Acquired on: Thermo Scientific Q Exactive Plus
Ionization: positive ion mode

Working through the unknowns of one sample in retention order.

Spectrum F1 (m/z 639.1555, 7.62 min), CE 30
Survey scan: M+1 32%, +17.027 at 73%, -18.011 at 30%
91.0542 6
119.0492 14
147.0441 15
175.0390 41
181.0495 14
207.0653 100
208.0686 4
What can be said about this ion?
Likely formula C28H30O17 ([M+H]+, ion C28H31O17+). Estimated probability 0.81.
Peak assignments: 207.0653: C11H11O4+; 181.0495: C9H9O4+; 175.0390: C10H7O3+; 147.0441: C9H7O2+; 119.0492: C8H7O+; 91.0542: C7H7+

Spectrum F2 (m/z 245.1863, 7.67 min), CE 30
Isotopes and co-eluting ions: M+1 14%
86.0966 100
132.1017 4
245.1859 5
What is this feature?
Tentatively H-Leu-Ile-OH, CCC(C)C(NC(=O)C(N)CC(C)C)C(=O)O or a related isomer (C12H24N2O3, [M+H]+). Estimated probability 0.52.
Peak assignments: 245.1859: C12H25N2O3+ (precursor); 132.1017: C6H14NO2+; 86.0966: C5H12N+
Candidates for C12H24N2O3 [M+H]+, with the chance of each: Isoleucylisoleucine, CCC(C)C(N)C(=O)NC(C(=O)O)C(C)CC (0.06); Leucylleucine, CC(C)CC(N)C(=O)NC(CC(C)C)C(=O)O (0.05); H-Leu-Ile-OH, CCC(C)C(NC(=O)C(N)CC(C)C)C(=O)O (0.05); H-Ile-Leu-OH, CCC(C)C(N)C(=O)NC(CC(C)C)C(=O)O (0.04); other (0.80)

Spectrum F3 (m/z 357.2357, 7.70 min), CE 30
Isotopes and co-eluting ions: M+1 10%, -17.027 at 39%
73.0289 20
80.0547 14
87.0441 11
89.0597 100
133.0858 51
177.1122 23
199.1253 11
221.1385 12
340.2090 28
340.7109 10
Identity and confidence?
Reads as multiply charged ion. Another ion of the same compound would help confirm this. Estimated probability 0.90.

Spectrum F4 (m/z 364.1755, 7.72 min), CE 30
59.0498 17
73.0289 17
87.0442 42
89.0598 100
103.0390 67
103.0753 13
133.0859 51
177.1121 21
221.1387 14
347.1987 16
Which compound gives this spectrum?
Ion formula probably C19H26NO6+. Estimated probability 0.88. The spectrum may be mixed.
Peak assignments: 221.1387: C10H21O5+; 177.1121: C8H17O4+; 103.0753: C5H11O2+; 103.0390: C4H7O3+; 89.0598: C4H9O2+; 87.0442: C4H7O2+; 73.0289: C3H5O2+; 59.0498: C3H7O+

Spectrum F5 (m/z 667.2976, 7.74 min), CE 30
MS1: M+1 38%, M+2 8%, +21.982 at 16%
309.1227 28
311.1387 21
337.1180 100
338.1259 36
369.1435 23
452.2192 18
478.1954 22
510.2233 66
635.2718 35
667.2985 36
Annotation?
Ion formula probably C34H43N4O10+. Estimated probability 0.72.
Peak assignments: 667.2985: C34H43N4O10+ (precursor); 635.2718: C33H39N4O9+ (loss of CH4O); 510.2233: C27H32N3O7+; 478.1954: C23H30N2O9+•; 452.2192: C25H30N3O5+; 369.1435: C20H21N2O5+; 338.1259: C19H18N2O4+•; 337.1180: C19H17N2O4+; 311.1387: C18H19N2O3+; 309.1227: C18H17N2O3+

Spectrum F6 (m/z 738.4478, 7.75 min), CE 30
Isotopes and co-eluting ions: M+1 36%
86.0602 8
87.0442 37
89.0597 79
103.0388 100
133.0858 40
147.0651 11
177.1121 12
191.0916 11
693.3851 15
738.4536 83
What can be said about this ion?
Low-mass fragments fit 147.0651 C6H11O4+, 103.0388 C4H7O3+, 89.0597 C4H9O2+, 87.0442 C4H7O2+, 86.0602 C4H8NO+. Often a marker: 89.0597 (polyethylene glycol unit); isomers are possible.

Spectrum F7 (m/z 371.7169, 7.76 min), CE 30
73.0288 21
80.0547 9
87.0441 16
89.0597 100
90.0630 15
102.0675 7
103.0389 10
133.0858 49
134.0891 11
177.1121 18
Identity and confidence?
Low-mass fragments fit 103.0389 C4H7O3+, 89.0597 C4H9O2+, 87.0441 C4H7O2+, 73.0288 C3H5O2+. Often a marker: 89.0597 (polyethylene glycol unit); isomers are possible. The spectrum may be mixed.

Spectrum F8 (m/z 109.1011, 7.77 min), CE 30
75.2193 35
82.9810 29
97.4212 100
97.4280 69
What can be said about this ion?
Ion formula probably C8H13+. Possibly formed in the source. Some main peaks are unassigned, so the spectrum may be mixed. The spectrum may be mixed.
